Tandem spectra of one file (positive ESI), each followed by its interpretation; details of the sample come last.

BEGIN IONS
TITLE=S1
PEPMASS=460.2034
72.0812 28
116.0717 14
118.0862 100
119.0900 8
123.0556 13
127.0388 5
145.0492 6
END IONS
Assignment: Low-mass fragments fit 118.0862 C5H12NO2+, 116.0717 C5H10NO2+, 72.0812 C4H10N+. Retention time: 0.4 min.

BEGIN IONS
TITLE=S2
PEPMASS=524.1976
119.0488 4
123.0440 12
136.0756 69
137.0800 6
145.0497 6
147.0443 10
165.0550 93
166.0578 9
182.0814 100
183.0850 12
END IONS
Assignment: Tentative formulas, best first: C21H34NO14+ 0.48. Retention time: 0.4 min.

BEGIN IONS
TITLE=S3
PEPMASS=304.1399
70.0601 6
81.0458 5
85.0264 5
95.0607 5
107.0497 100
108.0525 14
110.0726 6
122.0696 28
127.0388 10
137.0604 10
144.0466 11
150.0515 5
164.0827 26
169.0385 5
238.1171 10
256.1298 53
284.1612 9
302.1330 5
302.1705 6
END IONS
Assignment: Best ion formula, uncertain: C13H22NO7+. Retention time: 0.7 min.
Peak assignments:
- 85.0264: C4H5O2+
- 107.0497: C7H7O+
- 127.0388: C6H7O3+
- 137.0604: C8H9O2+
Possible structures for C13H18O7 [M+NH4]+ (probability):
- Salicin, OCc1ccccc1OC1OC(CO)C(O)C(O)C1O, p=0.28
- none of these, p=0.72

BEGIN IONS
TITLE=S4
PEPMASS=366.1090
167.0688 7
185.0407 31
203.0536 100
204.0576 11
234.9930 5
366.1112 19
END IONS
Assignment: Tentative formulas, best first: C16H20N3O5S+ 0.19. Retention time: 1.1 min.

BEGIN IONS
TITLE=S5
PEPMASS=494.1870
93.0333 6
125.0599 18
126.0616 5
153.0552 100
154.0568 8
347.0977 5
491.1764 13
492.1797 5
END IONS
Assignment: Best ion formula, uncertain: C19H29N5NaO9+. Another ion of the same compound would help confirm this. Retention time: 1.3 min.
Peak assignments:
- 93.0333: C6H5O+
- 125.0599: C7H9O2+
- 153.0552: C8H9O3+

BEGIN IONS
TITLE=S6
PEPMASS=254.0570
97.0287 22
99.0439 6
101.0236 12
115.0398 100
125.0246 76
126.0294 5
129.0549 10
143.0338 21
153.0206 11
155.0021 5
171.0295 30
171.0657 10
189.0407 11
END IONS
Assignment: Tentative formulas, best first: C11H13NO4P+ 0.68; C10H12N3O3S+ 0.09. Top candidate: [M+H]+ of C11H12NO4P. Retention time: 2.6 min.

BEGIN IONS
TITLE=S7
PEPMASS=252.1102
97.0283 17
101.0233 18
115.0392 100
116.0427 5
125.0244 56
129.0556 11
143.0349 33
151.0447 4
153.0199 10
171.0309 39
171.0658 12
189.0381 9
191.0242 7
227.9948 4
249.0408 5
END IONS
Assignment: Unassigned. Retention time: 2.6 min.

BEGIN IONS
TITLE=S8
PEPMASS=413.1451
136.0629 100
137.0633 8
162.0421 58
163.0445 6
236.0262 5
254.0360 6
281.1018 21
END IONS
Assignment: Reads as metal adduct ion. Retention time: 2.7 min.

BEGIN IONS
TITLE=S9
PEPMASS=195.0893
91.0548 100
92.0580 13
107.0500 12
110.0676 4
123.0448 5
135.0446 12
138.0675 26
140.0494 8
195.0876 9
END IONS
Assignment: Best ion formula, uncertain: C8H11N4O2+. Retention time: 2.7 min.

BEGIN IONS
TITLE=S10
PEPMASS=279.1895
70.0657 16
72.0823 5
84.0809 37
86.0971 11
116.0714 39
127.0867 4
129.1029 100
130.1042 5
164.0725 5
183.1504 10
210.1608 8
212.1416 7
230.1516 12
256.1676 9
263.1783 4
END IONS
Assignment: Low-mass fragments fit 116.0714 C5H10NO2+, 86.0971 C5H12N+, 84.0809 C5H10N+, 72.0823 C4H10N+, 70.0657 C4H8N+. Tentative formulas, best first: C12H27N2O5+ 0.17. Retention time: 2.8 min.

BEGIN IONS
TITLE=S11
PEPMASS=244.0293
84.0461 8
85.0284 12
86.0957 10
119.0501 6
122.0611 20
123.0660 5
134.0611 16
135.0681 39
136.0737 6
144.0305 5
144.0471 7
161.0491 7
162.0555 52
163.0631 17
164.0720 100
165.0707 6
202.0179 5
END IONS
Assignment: Mass differences fit SO3 to 164.0720. Retention time: 2.8 min.

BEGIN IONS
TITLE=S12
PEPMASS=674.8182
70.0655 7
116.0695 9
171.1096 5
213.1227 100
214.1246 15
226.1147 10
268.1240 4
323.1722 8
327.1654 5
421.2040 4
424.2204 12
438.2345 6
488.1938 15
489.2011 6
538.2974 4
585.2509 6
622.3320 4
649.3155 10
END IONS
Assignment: Low-mass fragments fit 116.0695 C5H10NO2+, 70.0655 C4H8N+. Retention time: 2.9 min.

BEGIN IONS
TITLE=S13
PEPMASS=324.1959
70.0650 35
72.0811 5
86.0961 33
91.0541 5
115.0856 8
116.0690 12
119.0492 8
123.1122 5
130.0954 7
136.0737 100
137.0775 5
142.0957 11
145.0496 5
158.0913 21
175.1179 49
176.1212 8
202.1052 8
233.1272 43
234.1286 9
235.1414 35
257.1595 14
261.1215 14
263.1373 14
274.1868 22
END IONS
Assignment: Low-mass fragments fit 130.0954 C5H12N3O+, 116.0690 C5H10NO2+, 115.0856 C5H11N2O+, 86.0961 C5H12N+, 70.0650 C4H8N+. Retention time: 2.9 min.

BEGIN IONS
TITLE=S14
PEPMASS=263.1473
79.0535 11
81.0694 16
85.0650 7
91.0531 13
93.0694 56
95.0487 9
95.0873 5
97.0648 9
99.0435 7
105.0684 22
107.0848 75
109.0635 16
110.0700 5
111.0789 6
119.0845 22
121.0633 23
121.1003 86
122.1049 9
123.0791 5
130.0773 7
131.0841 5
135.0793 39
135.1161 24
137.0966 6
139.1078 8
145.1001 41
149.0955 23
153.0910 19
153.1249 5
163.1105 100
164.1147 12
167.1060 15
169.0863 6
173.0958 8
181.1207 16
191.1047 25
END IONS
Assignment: Tentative formulas, best first: C12H23O6+ 0.70. Top candidate: [M+H]+ of C12H22O6. Under C12H23O6+: assigned ions: 191.1047 C12H15O2+, 181.1207 C11H17O2+, 173.0958 C12H13O+, 169.0863 C9H13O3+, 167.1060 C10H15O2+, 163.1105 C11H15O+, 153.0910 C9H13O2+, 149.0955 C10H13O+, 145.1001 C11H13+, 137.0966 C9H13O+, 135.1161 C10H15+, 135.0793 C9H11O+, 131.0841 C10H11+, 123.0791 C8H11O+, 121.1003 C9H13+, 121.0633 C8H9O+, 119.0845 C9H11+, 111.0789 C7H11O+, 109.0635 C7H9O+, 107.0848 C8H11+, 105.0684 C8H9+, 99.0435 C5H7O2+, 97.0648 C6H9O+, 95.0487 C6H7O+, 93.0694 C7H9+, 91.0531 C7H7+, 85.0650 C5H9O+, 81.0694 C6H9+, 79.0535 C6H7+. Retention time: 3.2 min.

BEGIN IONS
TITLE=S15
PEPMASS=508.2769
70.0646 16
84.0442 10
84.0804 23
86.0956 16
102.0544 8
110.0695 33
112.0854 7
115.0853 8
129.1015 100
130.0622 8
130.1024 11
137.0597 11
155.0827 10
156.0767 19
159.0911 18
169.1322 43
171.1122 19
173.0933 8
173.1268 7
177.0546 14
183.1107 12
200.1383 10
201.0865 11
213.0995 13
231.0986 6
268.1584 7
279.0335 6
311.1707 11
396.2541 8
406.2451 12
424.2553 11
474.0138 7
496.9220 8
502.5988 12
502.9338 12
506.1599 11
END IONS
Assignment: Low-mass fragments fit 115.0853 C5H11N2O+, 102.0544 C4H8NO2+, 86.0956 C5H12N+, 84.0804 C5H10N+, 70.0646 C4H8N+. Retention time: 3.3 min.

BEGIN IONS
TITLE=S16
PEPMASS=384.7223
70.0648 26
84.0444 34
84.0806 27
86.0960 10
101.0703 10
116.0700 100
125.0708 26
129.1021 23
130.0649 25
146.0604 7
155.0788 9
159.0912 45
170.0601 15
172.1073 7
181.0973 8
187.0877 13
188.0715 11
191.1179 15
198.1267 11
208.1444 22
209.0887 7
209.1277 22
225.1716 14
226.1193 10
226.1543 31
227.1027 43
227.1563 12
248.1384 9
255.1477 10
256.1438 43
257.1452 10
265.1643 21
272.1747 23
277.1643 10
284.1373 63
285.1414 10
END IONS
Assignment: Low-mass fragments fit 116.0700 C5H10NO2+, 101.0703 C4H9N2O+, 86.0960 C5H12N+, 84.0806 C5H10N+, 70.0648 C4H8N+. Retention time: 3.3 min.

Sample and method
Source given for the study: food metagenome
Instrument: maXis
Preparation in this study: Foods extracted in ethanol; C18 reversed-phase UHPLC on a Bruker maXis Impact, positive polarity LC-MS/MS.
Extract: ethanol
Method: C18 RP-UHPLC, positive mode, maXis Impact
Dose: 1x dilution
Material: food
Data set: FOOD Project - Plate 1
